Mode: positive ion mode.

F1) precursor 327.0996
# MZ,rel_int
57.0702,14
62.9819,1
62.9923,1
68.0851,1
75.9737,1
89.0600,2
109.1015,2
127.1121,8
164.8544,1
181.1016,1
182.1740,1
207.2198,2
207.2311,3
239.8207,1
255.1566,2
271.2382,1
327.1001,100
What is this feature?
Small ions: 127.1121 C8H15O+, 109.1015 C8H13+, 89.0600 C4H9O2+, 57.0702 C4H9+. Tentative formulas, best first: C15H20O6P+ 0.14. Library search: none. Elutes at 23.3 min.

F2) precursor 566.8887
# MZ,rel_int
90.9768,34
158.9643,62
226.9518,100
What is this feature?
Reads as inorganic or metal-containing ion. Elutes at 23.4 min.

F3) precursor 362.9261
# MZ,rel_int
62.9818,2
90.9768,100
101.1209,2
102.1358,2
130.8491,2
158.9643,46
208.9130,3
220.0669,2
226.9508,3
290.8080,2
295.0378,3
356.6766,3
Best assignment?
Probably not a sample metabolite as such: salt cluster ion, C5H5O10Na6+. Elutes at 23.4 min.

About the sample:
Instrument: Q Exactive HF
Run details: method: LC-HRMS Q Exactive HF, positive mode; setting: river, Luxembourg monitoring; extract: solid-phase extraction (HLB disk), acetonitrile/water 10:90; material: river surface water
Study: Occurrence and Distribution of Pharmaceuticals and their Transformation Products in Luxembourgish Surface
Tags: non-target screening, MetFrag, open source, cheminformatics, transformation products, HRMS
